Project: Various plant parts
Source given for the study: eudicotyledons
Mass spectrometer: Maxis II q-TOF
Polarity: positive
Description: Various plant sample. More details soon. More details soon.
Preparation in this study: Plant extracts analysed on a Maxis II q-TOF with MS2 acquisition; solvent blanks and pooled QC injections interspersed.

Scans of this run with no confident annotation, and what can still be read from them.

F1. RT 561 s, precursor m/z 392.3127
81.017: 65
94.025: 68 C3H5NNaO+
108.040: 25 C4H7NNaO+
122.055: 40
136.076: 58 C8H10NO+
149.020: 28
150.088: 62 C7H13NNaO+
164.107: 44 C10H14NO+
166.084: 22
177.121: 32
178.120: 112 C9H17NNaO+
180.097: 30
192.136: 80
193.141: 27
195.120: 28
206.165: 26
220.168: 65 C12H23NNaO+
221.175: 230
222.180: 75
236.161: 211 C12H23NNaO2+
238.176: 22 C12H25NNaO2+
250.178: 215 C13H25NNaO2+
262.179: 105 C14H25NNaO2+
276.192: 27 C15H27NNaO2+
290.207: 43 C16H29NNaO2+
374.303: 229 C22H41NNaO2+
375.312: 29
392.313: 999 C22H43NNaO3+ (precursor)
What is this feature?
Ion C22H43NNaO3+, likely [M+Na]+ of C22H43NO3; structure open. This ion alone may not settle the call.

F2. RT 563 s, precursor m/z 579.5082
95.086: 100 C7H11+
97.101: 32
109.100: 53 C8H13+
142.159: 354 C9H20N+
175.146: 143
193.160: 154 C13H21O+
210.185: 297 C13H24NO+
211.168: 123 C13H23O2+
212.201: 150 C13H26NO+
226.180: 90 C13H24NO2+
228.195: 999 C13H26NO2+
229.181: 138 C13H25O3+
317.287: 34
334.310: 42 C22H40NO+
335.293: 192
352.320: 759 C22H42NO2+
353.323: 135
437.375: 40
579.506: 90 C35H67N2O4+ (precursor)
Which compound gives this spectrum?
Best ion formula, uncertain: C35H67N2O4+.

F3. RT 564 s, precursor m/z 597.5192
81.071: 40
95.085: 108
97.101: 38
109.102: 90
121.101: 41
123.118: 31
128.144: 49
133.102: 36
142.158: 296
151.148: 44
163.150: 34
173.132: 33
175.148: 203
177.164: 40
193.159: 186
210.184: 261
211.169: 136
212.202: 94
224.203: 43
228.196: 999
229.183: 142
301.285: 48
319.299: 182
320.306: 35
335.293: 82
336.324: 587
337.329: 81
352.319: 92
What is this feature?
Low-mass fragments fit 142.158 C9H20N+, 109.102 C8H13+. Candidate ion formulas, none certain: C35H69N2O5+ 0.27. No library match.

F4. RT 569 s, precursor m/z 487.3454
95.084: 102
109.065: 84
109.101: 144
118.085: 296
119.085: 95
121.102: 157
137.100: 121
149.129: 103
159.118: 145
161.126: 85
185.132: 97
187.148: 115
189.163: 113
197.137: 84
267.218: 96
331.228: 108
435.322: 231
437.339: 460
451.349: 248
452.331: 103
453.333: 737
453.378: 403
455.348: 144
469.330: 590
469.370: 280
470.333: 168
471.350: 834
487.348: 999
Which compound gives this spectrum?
Low-mass fragments fit 118.085 C5H12NO2+. No formula scored well. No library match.

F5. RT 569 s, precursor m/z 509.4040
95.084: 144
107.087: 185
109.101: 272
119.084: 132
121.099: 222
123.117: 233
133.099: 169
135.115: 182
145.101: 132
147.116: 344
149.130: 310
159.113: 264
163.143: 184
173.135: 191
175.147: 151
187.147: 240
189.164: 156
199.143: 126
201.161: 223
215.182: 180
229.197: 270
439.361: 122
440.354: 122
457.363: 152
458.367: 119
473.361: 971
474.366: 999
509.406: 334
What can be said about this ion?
Best ion formula, uncertain: C30H54NO5+. The selected precursor is its M+1 isotope peak.

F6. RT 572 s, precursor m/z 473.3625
95.085: 115 C7H11+
107.085: 126 C8H11+
109.101: 112 C8H13+
119.085: 105 C9H11+
121.102: 141
123.116: 89
133.102: 122
135.116: 153
147.117: 157
149.133: 121
159.116: 97
161.132: 149
163.148: 81
173.133: 129 C13H17+
175.148: 85
179.142: 91 C12H19O+
187.148: 135 C14H19+
189.164: 328 C14H21+
201.162: 82 C15H21+
215.180: 107 C16H23+
421.348: 153
437.342: 135 C30H45O2+
438.346: 102
439.358: 348
455.352: 382 C30H47O3+
456.355: 211
457.366: 166
473.363: 999 C30H49O4+ (precursor)
What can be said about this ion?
Composition C30H49O4+; not identified further. Class: Prenol lipids. This scan alone may not settle the call.

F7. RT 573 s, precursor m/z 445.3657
95.087: 117 C7H11+
107.084: 162 C8H11+
121.103: 181
123.120: 210
135.115: 100
137.132: 86 C10H17+
147.116: 197
149.133: 95
161.130: 131
163.148: 96
175.149: 104
191.179: 259 C14H23+
192.183: 227
203.181: 122 C15H23+
218.197: 105
223.172: 141
231.210: 156 C17H27+
285.219: 143 C20H29O+
343.254: 92
399.361: 107 C28H47O+
409.346: 801 C29H45O+
410.348: 283
411.318: 106
426.347: 94
426.384: 159
427.357: 992 C29H47O2+
428.359: 282
445.371: 999 C29H49O3+ (precursor)
What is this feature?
Best ion formula, uncertain: C29H49O3+.

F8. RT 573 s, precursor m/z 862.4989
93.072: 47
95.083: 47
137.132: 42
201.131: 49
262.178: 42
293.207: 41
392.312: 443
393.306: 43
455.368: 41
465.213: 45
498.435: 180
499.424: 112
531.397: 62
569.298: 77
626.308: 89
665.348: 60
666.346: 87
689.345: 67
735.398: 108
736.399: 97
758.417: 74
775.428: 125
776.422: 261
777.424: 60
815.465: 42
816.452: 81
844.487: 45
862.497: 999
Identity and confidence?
Losses from the precursor: H2O to 844.487, C2H6O to 816.452. No formula scored well. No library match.

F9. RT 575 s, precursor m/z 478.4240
95.086: 54 C7H11+
109.100: 115 C8H13+
123.116: 65
127.111: 89 C8H15O+
135.117: 55
143.106: 57 C8H15O2+
147.117: 54
149.133: 60
161.132: 65
163.147: 73
175.148: 89
189.163: 96 C14H21+
191.179: 554 C14H23+
203.179: 114 C15H23+
205.194: 56 C15H25+
217.196: 130 C16H25+
221.190: 76 C15H25O+
233.190: 64 C16H25O+
235.205: 56 C16H27O+
407.363: 107 C30H47+
424.366: 102
425.376: 969 C30H49O+
426.378: 184
442.383: 62
443.387: 999 C30H51O2+
444.391: 198
461.393: 84 C30H53O3+
478.425: 142 C30H56NO3+ (precursor)
What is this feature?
Tentatively Cabraleadiol, CC(C)(O)C1CCC(C)(C2CCC3(C)C2CCC2C4(C)CCC(O)C(C)(C)C4CCC23C)O1 or a related isomer (C30H52O3, [M+NH4]+).
Ranked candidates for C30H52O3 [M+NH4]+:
- Cabraleadiol, CC(C)(O)C1CCC(C)(C2CCC3(C)C2CCC2C4(C)CCC(O)C(C)(C)C4CCC23C)O1 0.18
- C=C(CCC(O)C(C)(C)O)C1CCC2(C)C1CCC1C3(C)CCC(O)C(C)(C)C3CCC12C 0.04
- Protopanaxadiol, CC(C)=CCCC(C)(O)C1CCC2(C)C1C(O)CC1C3(C)CCC(O)C(C)(C)C3CCC12C 0.03
- not listed 0.75

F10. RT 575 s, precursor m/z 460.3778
189.163: 46 C14H21+
201.163: 58 C15H21+
207.176: 46 C14H23O+
219.174: 89 C15H23O+
237.183: 54 C15H25O2+
303.231: 335 C20H31O2+
304.234: 46
407.329: 78 C29H43O+
425.339: 92 C29H45O2+
427.355: 30
443.351: 999 C29H47O3+
444.354: 240
445.364: 32
460.378: 92 C29H50NO3+ (precursor)
Best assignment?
Ion C29H50NO3+, likely [M+NH4]+ of C29H46O3; structure open.

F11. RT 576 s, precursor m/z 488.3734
95.084: 97 C7H11+
109.100: 154 C8H13+
121.101: 143
135.116: 162
147.117: 98
161.132: 113
163.145: 94
187.146: 82 C14H19+
189.164: 111 C14H21+
191.179: 96 C14H23+
201.164: 93 C15H21+
217.192: 99 C16H25+
245.184: 85
327.230: 103 C22H31O2+
337.252: 92
395.294: 147 C27H39O2+
435.322: 339 C30H43O2+
437.342: 453
438.338: 85 C29H44NO2+
453.334: 999 C30H45O3+
454.339: 155
455.350: 92
469.363: 86
470.341: 86
470.372: 108
471.344: 684 C30H47O4+
472.352: 135
488.377: 398 C30H50NO4+ (precursor)
What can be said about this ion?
Ion C30H50NO4+, likely [M+NH4]+ of C30H46O4; structure open. This scan alone may not settle the call.

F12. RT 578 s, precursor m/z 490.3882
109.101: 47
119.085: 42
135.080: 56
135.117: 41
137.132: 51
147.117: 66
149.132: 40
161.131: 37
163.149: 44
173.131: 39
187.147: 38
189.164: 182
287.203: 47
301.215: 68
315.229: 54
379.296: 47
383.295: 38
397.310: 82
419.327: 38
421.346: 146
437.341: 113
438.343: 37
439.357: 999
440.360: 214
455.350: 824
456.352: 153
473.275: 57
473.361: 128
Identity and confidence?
Ion C30H52NO4+, likely [M+NH4]+ of C30H48O4; structure open.

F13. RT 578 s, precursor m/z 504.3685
95.086: 147 C7H11+
107.084: 110 C8H11+
109.065: 223 C7H9O+
109.100: 233 C8H13+
119.085: 127 C9H11+
121.103: 128
125.060: 133 C7H9O2+
135.117: 107
147.116: 193
149.135: 128
159.117: 162
161.133: 523
173.132: 106 C13H17+
175.147: 366
189.163: 116 C14H21+
203.179: 103 C15H23+
209.115: 120 C12H17O3+
343.227: 128 C22H31O3+
397.271: 105
411.290: 293 C27H39O3+
435.324: 104
451.355: 104
453.335: 999
454.338: 190
469.331: 224 C30H45O4+
469.366: 290
487.340: 120 C30H47O5+
504.368: 423 C30H50NO5+ (precursor)
Best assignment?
Ion C30H50NO5+, likely [M+NH4]+ of C30H46O5; structure open.

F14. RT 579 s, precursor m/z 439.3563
95.085: 22 C7H11+
109.100: 80 C8H13+
123.116: 29
125.095: 88 C8H13O+
137.130: 27 C10H17+
147.083: 32
147.115: 25
149.132: 45
159.116: 25
187.145: 22
189.165: 32 C14H21+
191.178: 23 C14H23+
201.163: 21 C15H21+
203.179: 28 C15H23+
207.173: 31 C14H23O+
269.188: 29 C19H25O+
285.218: 25 C20H29O+
287.200: 82 C19H27O2+
297.257: 118 C22H33+
299.236: 41 C21H31O+
301.216: 39 C20H29O2+
311.234: 24 C22H31O+
315.266: 128 C22H35O+
403.333: 50 C30H43+
411.363: 23 C29H47O+
421.344: 225 C30H45O+
422.351: 57
439.355: 999 C30H47O2+ (precursor)
Best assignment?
Best ion formula, uncertain: C30H47O2+.

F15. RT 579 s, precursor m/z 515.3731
107.085: 41 C8H11+
109.101: 54 C8H13+
121.100: 70
123.117: 49
133.099: 59
135.117: 95
149.132: 57
163.145: 38
177.162: 50 C13H21+
187.150: 42
189.165: 74 C14H21+
201.165: 50 C15H21+
203.178: 204 C15H23+
205.159: 276 C14H21O+
205.196: 37
235.166: 50 C15H23O2+
243.214: 37
249.185: 123 C16H25O2+
391.331: 145 C29H43+
409.345: 999 C29H45O+
410.348: 168
425.337: 136 C29H45O2+
437.342: 390 C30H45O2+
438.344: 91
455.348: 214 C30H47O3+
456.354: 49
499.378: 41
515.374: 132 C32H51O5+ (precursor)
Identity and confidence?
Best ion formula, uncertain: C32H51O5+.

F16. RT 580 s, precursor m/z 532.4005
107.085: 44 C8H11+
109.103: 36
111.080: 46 C7H11O+
133.101: 52
135.116: 70
147.118: 55
149.134: 44
163.145: 56
175.147: 33
177.164: 48 C13H21+
187.149: 34
189.163: 58 C14H21+
201.126: 39
201.161: 45
203.177: 188 C15H23+
205.159: 257 C14H21O+
249.183: 142 C16H25O2+
313.179: 70
391.334: 62 C29H43+
409.345: 999 C29H45O+
410.348: 179
425.341: 64 C29H45O2+
437.340: 401 C30H45O2+
438.341: 79
455.351: 324 C30H47O3+
497.361: 57 C32H49O4+
515.370: 140 C32H51O5+
516.368: 52 C31H50NO5+
What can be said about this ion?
Ion C32H54NO5+, likely [M+NH4]+ of C32H50O5; structure open.
Ranked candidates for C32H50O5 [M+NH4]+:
- 2alpha-hydroxy-3beta-acetyloxy-betulic acid, C=C(C)C1CCC2(C(=O)O)CCC3(C)C(CCC4C5(C)CC(O)C(OC(C)=O)C(C)(C)C5CCC43C)C12 0.15
- C=C(C)C1CCC2(C(=O)O)CCC3(COC(C)=O)C(CCC4C5(C)CCC(O)C(C)(C)C5CCC43C)C12 0.05
- COC(=O)C12CCC(C)(C)CC1C1=CCC3C4(C)CC(OC=O)C(O)C(C)(C)C4CCC3(C)C1(C)CC2 0.04
- not listed 0.76

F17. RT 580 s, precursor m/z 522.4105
95.085: 382 C7H11+
107.084: 337 C8H11+
109.102: 600 C8H13+
119.085: 372 C9H11+
121.101: 541
125.097: 314 C8H13O+
135.115: 353
145.100: 320 C11H13+
147.117: 467
149.129: 427
159.114: 631
161.134: 627
173.128: 322
175.149: 443
187.147: 329 C14H19+
189.162: 427 C14H21+
191.177: 305
203.180: 350 C15H23+
215.179: 401 C16H23+
227.181: 293 C17H23+
229.194: 835 C17H25+
247.205: 945 C17H27O+
259.203: 362 C18H27O+
325.284: 322
453.373: 964
471.382: 999
487.377: 869 C31H51O4+
488.392: 327
What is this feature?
Ion C31H56NO5+, likely [M+NH4]+ of C31H52O5; structure open.

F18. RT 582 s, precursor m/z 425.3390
95.085: 23 C7H11+
97.099: 30 C7H13+
107.088: 31
109.098: 29
121.098: 24
123.116: 22
135.118: 30
147.116: 53
149.131: 51
157.099: 23
161.133: 36
165.127: 21 C11H17O+
173.131: 24 C13H17+
177.163: 19 C13H21+
191.141: 24 C13H19O+
191.178: 25 C14H23+
227.176: 44
245.186: 35
247.172: 28
261.188: 20
299.203: 36 C20H27O2+
301.210: 23
341.247: 28 C23H33O2+
355.256: 41
389.323: 60 C29H41+
407.328: 211 C29H43O+
408.325: 31
425.340: 999 C29H45O2+ (precursor)
Which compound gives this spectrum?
Best ion formula, uncertain: C29H45O2+.
Ranked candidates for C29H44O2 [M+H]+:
- CC(C)=CCCC(C)C1C(O)CC2C3CC=C4C5(CC5)C(=O)CCC4(C)C3CCC21C 0.20
- CC(C)=CCCC(C)C1CC(O)C2C3CC=C4C5(CC5)C(=O)CCC4(C)C3CCC12C 0.12
- CC(C)=CCC(O)C(C)C1CCC2C3CC=C4C5(CC5)C(=O)CCC4(C)C3CCC12C 0.08
- not listed 0.60

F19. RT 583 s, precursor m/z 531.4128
107.086: 295 C8H11+
121.103: 127
133.102: 131
149.128: 156
159.077: 127 C6H11N2O3+
161.132: 175
163.147: 131
165.124: 122 C6H17N2O3+
199.111: 141 C14H15O+
201.127: 525 C14H17O+
203.180: 177 C15H23+
249.178: 213 C11H25N2O4+
253.116: 172 C12H17N2O4+
267.174: 269 C19H23O+
277.170: 231 C19H21N2+
295.172: 149
295.204: 214 C16H27N2O3+
313.179: 416
391.335: 190
409.343: 999
437.346: 428
453.373: 122 C31H49O2+
455.347: 263 C30H47O3+
469.353: 116
497.368: 168 C31H49N2O3+
513.357: 159
514.360: 170
515.371: 207
Annotation?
Best ion formula, uncertain: C32H55N2O4+. This ion alone may not settle the call.
